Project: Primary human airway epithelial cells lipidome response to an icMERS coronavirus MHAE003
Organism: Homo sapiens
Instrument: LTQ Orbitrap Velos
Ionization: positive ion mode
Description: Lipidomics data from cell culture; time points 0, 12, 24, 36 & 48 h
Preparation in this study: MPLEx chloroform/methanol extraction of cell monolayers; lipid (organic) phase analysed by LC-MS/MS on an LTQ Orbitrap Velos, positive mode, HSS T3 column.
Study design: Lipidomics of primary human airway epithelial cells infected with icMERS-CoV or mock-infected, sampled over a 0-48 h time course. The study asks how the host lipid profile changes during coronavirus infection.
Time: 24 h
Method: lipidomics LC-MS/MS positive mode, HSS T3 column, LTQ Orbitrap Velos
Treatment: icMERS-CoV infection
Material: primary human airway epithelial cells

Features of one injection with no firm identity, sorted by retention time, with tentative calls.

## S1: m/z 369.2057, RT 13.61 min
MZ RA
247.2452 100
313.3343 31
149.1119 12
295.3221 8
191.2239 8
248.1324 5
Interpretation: Composition C23H29O4+; not identified further. This scan alone may not settle the call. Some main peaks are unassigned, so the spectrum may be mixed.

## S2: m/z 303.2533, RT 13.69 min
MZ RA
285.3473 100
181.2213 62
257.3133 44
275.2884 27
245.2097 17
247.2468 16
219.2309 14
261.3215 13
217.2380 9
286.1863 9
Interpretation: Tentative composition C17H35O4+. This scan alone may not settle the call. Some main peaks are unassigned, so the spectrum may be mixed.

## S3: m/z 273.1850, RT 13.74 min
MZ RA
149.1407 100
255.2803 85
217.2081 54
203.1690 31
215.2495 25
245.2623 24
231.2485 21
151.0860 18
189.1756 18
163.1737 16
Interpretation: Composition C18H25O2+; not identified further. This scan alone may not settle the call. Some main peaks are unassigned, so the spectrum may be mixed.

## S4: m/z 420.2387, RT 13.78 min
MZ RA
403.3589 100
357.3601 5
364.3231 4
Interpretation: Tentative composition C24H30N5O2+. Some main peaks are unassigned, so the spectrum may be mixed.

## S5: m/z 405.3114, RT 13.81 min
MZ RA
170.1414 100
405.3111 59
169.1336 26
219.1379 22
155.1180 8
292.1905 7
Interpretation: Tentative composition C24H41N2O3+. This scan alone may not settle the call.

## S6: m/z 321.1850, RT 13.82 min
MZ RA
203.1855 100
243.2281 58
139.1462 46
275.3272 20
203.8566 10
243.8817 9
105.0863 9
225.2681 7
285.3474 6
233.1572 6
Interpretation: Composition C22H25O2+; not identified further. This scan alone may not settle the call. Some main peaks are unassigned, so the spectrum may be mixed.

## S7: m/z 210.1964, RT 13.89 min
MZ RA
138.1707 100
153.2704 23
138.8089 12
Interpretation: Composition C12H24N3+; not identified further. This scan alone may not settle the call. Some main peaks are unassigned, so the spectrum may be mixed.

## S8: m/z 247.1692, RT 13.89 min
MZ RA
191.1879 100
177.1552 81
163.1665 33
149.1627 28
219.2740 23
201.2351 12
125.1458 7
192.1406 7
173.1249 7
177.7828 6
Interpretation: Composition C16H23O2+; not identified further. This scan alone may not settle the call. Some main peaks are unassigned, so the spectrum may be mixed.

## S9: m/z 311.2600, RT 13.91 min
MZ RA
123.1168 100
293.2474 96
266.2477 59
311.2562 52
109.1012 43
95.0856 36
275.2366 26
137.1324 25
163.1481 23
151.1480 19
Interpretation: Main product ions: 293.2474 C19H33O2+, 275.2366 C19H31O+, 137.1324 C10H17+, 123.1168 C9H15+, 109.1012 C8H13+, 95.0856 C7H11+. Tentative composition C19H35O3+.

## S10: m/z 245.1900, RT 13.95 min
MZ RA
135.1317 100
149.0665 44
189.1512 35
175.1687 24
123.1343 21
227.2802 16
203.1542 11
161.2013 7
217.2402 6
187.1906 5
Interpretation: Composition C17H25O+; not identified further. This scan alone may not settle the call. Some main peaks are unassigned, so the spectrum may be mixed.

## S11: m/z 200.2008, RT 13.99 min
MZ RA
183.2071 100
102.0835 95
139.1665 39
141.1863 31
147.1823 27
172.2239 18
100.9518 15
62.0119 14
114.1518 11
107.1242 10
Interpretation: Tentative composition C12H26NO+. Some main peaks are unassigned, so the spectrum may be mixed.

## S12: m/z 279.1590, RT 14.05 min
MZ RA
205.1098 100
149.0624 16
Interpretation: Tentative composition C16H23O4+. This scan alone may not settle the call. Some main peaks are unassigned, so the spectrum may be mixed.

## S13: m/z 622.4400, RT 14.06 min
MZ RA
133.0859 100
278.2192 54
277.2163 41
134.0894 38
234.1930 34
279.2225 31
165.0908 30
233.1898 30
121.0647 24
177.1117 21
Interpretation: Tentative composition C32H62NO10+. The selected precursor is its M+2 isotope peak.

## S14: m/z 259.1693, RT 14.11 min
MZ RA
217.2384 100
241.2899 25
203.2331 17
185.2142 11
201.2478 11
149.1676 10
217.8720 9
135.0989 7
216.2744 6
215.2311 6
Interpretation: Composition C17H23O2+; not identified further. This scan alone may not settle the call. Some main peaks are unassigned, so the spectrum may be mixed.

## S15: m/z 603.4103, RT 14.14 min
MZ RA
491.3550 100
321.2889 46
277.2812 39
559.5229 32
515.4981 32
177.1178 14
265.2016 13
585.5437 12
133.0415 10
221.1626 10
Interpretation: Tentative composition C32H59O10+. This scan alone may not settle the call. Some main peaks are unassigned, so the spectrum may be mixed.

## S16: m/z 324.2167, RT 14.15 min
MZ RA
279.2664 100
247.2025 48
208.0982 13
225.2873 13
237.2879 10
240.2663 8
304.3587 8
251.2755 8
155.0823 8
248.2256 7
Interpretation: Tentative composition C18H30NO4+. This scan alone may not settle the call.

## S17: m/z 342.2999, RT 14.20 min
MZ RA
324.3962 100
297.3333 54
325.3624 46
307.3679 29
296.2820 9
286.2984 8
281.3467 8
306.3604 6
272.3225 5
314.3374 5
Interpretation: Composition C20H40NO3+; not identified further. This scan alone may not settle the call. Some main peaks are unassigned, so the spectrum may be mixed.

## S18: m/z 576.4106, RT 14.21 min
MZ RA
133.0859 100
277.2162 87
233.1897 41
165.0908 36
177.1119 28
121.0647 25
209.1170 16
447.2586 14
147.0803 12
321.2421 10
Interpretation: Fragments: 277.2162 C18H29O2+, 133.0859 C6H13O3+. Tentatively Anapoe-X-114, CC(C)(C)CC(C)(C)c1ccc(OCCOCCOCCOCCOCCOCCOCCOCCO)cc1 (C30H54O9, [M+NH4]+). Class: Benzene and substituted derivatives.
Chance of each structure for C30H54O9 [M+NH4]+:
- Anapoe-X-114, CC(C)(C)CC(C)(C)c1ccc(OCCOCCOCCOCCOCCOCCOCCOCCO)cc1: 0.61
- not listed: 0.39

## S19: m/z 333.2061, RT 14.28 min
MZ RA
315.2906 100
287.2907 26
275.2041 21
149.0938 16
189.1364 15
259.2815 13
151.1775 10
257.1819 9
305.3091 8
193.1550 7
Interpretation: Composition C20H29O4+; not identified further. This scan alone may not settle the call. Some main peaks are unassigned, so the spectrum may be mixed.

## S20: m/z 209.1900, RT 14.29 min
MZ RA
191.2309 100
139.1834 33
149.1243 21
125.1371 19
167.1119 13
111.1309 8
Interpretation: Composition C14H25O+; not identified further. This scan alone may not settle the call. Some main peaks are unassigned, so the spectrum may be mixed.

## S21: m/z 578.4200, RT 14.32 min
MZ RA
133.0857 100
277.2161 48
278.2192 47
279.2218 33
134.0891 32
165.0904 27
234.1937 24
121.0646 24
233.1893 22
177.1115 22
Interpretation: No formula scored well. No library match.

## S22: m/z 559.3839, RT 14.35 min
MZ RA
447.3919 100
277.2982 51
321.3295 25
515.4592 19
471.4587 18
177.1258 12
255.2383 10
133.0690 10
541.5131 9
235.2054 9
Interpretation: Composition C30H55O9+; not identified further. This scan alone may not settle the call. Some main peaks are unassigned, so the spectrum may be mixed.

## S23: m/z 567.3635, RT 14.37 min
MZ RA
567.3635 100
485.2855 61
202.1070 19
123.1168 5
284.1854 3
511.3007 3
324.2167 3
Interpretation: Main product ions: 485.2855 C24H41N2O8+, 202.1070 C9H16NO4+, 123.1168 C9H15+. C30H51N2O8+; most likely C30H50N2O8 as [M+H]+. No structure assigned.

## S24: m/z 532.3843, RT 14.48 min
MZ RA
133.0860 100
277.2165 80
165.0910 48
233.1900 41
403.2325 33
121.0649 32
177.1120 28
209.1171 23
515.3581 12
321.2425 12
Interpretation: Losses from the precursor: NH3 to 515.3581. Fragments: 277.2165 C18H29O2+, 233.1900 C16H25O+, 165.0910 C10H13O2+. Likely CC(C)(C)CC(C)(C)c1ccc(OCCOCCOCCOCCOCCOCCOCCO)cc1 (C28H50O8, [M+NH4]+). Class: Benzene and substituted derivatives.
Chance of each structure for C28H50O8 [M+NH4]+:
- CC(C)(C)CC(C)(C)c1ccc(OCCOCCOCCOCCOCCOCCOCCO)cc1: 0.74
- not listed: 0.26

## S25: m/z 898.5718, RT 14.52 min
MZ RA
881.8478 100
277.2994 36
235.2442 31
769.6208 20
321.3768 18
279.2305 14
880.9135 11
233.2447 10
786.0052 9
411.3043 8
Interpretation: Composition C44H84NO17+; not identified further. This scan alone may not settle the call. Some main peaks are unassigned, so the spectrum may be mixed.

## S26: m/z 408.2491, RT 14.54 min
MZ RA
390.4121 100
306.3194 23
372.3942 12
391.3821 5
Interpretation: Tentative composition C21H34N3O5+. This scan alone may not settle the call. Some main peaks are unassigned, so the spectrum may be mixed.

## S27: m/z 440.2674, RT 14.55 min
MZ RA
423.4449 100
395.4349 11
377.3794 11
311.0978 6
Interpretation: Tentative composition C20H42NO7S+. Some main peaks are unassigned, so the spectrum may be mixed.

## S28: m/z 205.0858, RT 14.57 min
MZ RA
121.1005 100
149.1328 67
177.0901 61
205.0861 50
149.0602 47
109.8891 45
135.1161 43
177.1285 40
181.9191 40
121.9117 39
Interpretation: Main product ions: 177.0901 C11H13O2+, 149.0602 C9H9O2+, 121.1005 C9H13+. Tentative composition C12H13O3+.

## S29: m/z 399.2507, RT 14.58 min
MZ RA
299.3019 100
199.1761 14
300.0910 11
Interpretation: Composition C18H40O7P+; not identified further. This scan alone may not settle the call. Some main peaks are unassigned, so the spectrum may be mixed.

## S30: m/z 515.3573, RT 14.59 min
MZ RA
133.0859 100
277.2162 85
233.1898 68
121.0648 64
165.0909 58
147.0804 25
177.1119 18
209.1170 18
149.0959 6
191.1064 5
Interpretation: Fragments: 277.2162 C18H29O2+, 233.1898 C16H25O+, 165.0909 C10H13O2+, 121.0648 C8H9O+. Tentatively CC(C)(C)CC(C)(C)c1ccc(OCCOCCOCCOCCOCCOCCOCCO)cc1 (C28H50O8, [M+H]+). Class: Benzene and substituted derivatives.
Chance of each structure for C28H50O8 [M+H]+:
- CC(C)(C)CC(C)(C)c1ccc(OCCOCCOCCOCCOCCOCCOCCO)cc1: 0.67
- CCCCCCCCc1ccc(OCCOCCOCCOCCOCCOCCOCCO)cc1: 0.03
- not listed: 0.30

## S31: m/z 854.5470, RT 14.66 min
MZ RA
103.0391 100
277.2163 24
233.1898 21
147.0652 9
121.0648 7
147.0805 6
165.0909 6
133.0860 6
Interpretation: Fragments: 277.2163 C18H29O2+, 233.1898 C16H25O+, 147.0652 C6H11O4+, 103.0391 C4H7O3+. [M+NH4]+ of C42H76O16; a weak lead is CCCCCCCCc1ccc(OCCOCCOCCOCCOCCOCCOCCOCCOCCOCCOCCOCCOCCOCC(=O)O)cc1 or something close to it.
Chance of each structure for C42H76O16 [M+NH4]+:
- CCCCCCCCc1ccc(OCCOCCOCCOCCOCCOCCOCCOCCOCCOCCOCCOCCOCCOCC(=O)O)cc1: 0.30
- CC(C)(C)CC(C)(C)c1ccc(OCCOCCOCCOCCOCCOCCOCCOCCOCCOCCOCCOCCOCCOCC(=O)O)cc1 (in silico): 0.12
- not listed: 0.58

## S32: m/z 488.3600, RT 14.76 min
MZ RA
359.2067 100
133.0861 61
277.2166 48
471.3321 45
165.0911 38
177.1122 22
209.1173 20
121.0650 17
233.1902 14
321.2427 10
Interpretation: Main product ions: 471.3321 C26H47O7+, 359.2067 C18H31O7+, 209.1173 C12H17O3+, 165.0911 C10H13O2+. Likely CC(C)(C)CC(C)(C)c1ccc(OCCOCCOCCOCCOCCOCCO)cc1 (C26H46O7, [M+NH4]+). Class: Benzene and substituted derivatives.
Chance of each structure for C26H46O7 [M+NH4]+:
- CC(C)(C)CC(C)(C)c1ccc(OCCOCCOCCOCCOCCOCCO)cc1: 0.73
- not listed: 0.27

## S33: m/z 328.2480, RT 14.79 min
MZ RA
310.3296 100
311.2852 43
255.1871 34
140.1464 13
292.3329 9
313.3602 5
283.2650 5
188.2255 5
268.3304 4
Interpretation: Composition C18H34NO4+; not identified further. This scan alone may not settle the call. Some main peaks are unassigned, so the spectrum may be mixed.

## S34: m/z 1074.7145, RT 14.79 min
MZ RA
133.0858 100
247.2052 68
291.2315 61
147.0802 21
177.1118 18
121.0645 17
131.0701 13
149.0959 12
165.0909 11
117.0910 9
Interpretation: Peaks explained: 291.2315 C19H31O2+, 247.2052 C17H27O+, 133.0858 C6H13O3+. Tentative composition C53H104NO20+.
Chance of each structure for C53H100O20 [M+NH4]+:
- CCCCCCCCCc1ccc(OCCOCCOCCOCCOCCOCCOCCOCCOCCOCCOCCOCCOCCOCCOCCOCCOCCOCCOCCO)cc1: 0.44
- not listed: 0.56
